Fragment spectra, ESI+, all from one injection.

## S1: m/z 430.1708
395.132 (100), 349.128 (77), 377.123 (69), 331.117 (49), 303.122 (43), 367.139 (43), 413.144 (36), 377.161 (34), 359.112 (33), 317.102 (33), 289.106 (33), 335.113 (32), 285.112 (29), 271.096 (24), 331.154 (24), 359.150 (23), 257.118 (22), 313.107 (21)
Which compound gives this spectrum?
C19H28NO10+; most likely C19H24O10 as [M+NH4]+. No structure assigned. (p = 0.96). Observed at 4.1 min.
Peaks: 413.144: C19H25O10+ (NH3 lost); 377.123: C19H21O8+ (2 H2O + NH3 lost); 367.139: C18H23O8+ (CH5NO2 lost); 359.112: C19H19O7+ (H9NO3 lost); 349.128: C18H21O7+ (CH7NO3 lost); 335.113: C17H19O7+ (C2H9NO3 lost); 331.117: C18H19O6+ (CH9NO4 lost); 317.102: C17H17O6+; 313.107: C18H17O5+; 303.122: C17H19O5+; 289.106: C16H17O5+; 285.112: C17H17O4+; 271.096: C16H15O4+; 257.118: C16H17O3+

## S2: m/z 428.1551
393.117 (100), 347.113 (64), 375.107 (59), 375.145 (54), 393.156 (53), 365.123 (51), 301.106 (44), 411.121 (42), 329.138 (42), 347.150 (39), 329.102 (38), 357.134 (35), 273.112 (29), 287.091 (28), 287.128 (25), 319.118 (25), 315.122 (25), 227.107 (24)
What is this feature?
C19H26NO10+; most likely C19H22O10 as [M+NH4]+. No structure assigned. (p = 0.88). Observed at 4.0 min.
Peaks: 393.117: C19H21O9+ (H2O + NH3 lost); 375.107: C19H19O8+ (2 H2O + NH3 lost); 365.123: C18H21O8+ (CH5NO2 lost); 347.113: C18H19O7+ (CH7NO3 lost); 329.102: C18H17O6+ (CH9NO4 lost); 319.118: C17H19O6+; 315.122: C18H19O5+; 301.106: C17H17O5+; 287.128: C17H19O4+; 287.091: C16H15O5+; 273.112: C16H17O4+; 227.107: C15H15O2+

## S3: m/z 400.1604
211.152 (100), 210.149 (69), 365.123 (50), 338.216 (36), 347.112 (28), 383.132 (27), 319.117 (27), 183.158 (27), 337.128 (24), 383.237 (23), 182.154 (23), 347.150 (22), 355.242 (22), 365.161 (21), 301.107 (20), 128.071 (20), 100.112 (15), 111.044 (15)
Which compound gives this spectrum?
Ion formula C18H26NO9+; adduct and structure open. (p = 1.00). Observed at 4.0 min.
Peaks: 365.123: C18H21O8+ (H2O + NH3 lost); 347.112: C18H19O7+ (2 H2O + NH3 lost); 337.128: C17H21O7+ (CH5NO2 lost); 319.117: C17H19O6+ (CH7NO3 lost); 301.107: C17H17O5+ (CH9NO4 lost); 210.149: C12H20NO2+; 182.154: C11H20NO+; 111.044: C6H7O2+

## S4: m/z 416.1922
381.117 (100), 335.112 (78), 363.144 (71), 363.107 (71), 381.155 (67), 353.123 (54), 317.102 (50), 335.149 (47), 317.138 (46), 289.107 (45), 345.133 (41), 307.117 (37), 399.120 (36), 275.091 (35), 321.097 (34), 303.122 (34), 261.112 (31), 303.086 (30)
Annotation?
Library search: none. No confident formula. Mass differences fit H2O + NH3 to 381.155. Observed at 4.0 min.

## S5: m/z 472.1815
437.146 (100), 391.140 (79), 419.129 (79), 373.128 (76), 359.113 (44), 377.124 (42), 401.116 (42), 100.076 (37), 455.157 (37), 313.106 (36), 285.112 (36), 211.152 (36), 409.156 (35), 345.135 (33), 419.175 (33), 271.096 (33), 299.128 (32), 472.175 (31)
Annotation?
Ion formula C21H30NO11+; adduct and structure open. (p = 1.00). Observed at 4.1 min.
Peaks: 391.140: C20H23O8+ (CH7NO3 lost); 377.124: C19H21O8+ (C2H9NO3 lost); 373.128: C20H21O7+ (CH9NO4 lost); 359.113: C19H19O7+; 345.135: C19H21O6+; 313.106: C18H17O5+; 299.128: C18H19O4+

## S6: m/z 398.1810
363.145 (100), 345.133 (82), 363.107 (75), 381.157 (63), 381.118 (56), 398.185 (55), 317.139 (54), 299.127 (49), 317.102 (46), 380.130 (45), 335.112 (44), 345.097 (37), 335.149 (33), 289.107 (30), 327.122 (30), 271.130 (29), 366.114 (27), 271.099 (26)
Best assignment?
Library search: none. No confident formula. Observed at 4.0 min.

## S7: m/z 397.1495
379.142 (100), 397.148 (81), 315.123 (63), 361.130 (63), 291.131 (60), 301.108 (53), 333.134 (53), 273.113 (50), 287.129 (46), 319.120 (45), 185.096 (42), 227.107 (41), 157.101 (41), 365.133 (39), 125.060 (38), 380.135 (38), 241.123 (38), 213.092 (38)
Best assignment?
C19H25O9+; most likely C19H24O9 as [M+H]+. No structure assigned. (p = 0.96). Observed at 4.2 min.
Peaks: 397.148: precursor; 333.134: C18H21O6+ (CH2O2 + H2O lost); 315.123: C18H19O5+ (CH6O4 lost); 301.108: C17H17O5+ (C2H8O4 lost); 287.129: C17H19O4+; 273.113: C16H17O4+; 241.123: C16H17O2+; 227.107: C15H15O2+; 185.096: C13H13O+; 157.101: C12H13+; 125.060: C7H9O2+

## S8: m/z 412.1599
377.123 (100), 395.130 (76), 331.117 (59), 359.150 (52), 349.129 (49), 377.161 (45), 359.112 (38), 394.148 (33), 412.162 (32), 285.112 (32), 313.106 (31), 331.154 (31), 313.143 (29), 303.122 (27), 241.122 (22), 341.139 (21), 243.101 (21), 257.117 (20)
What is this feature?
C19H26NO9+; most likely C19H22O9 as [M+NH4]+. No structure assigned. (p = 0.89). Observed at 4.1 min.
Peaks: 412.162: precursor; 377.123: C19H21O8+ (H2O + NH3 lost); 359.112: C19H19O7+ (2 H2O + NH3 lost); 349.129: C18H21O7+ (CH5NO2 lost); 331.117: C18H19O6+ (CH7NO3 lost); 313.106: C18H17O5+ (CH9NO4 lost); 303.122: C17H19O5+; 285.112: C17H17O4+; 257.117: C16H17O3+; 243.101: C15H15O3+; 241.122: C16H17O2+

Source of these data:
Source given for the study: environmental samples
Acquired on: Q Exactive
This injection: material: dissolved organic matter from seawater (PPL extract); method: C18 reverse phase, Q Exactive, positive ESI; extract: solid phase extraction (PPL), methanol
Study: Lab ETNP 2017 and 2018
MassIVE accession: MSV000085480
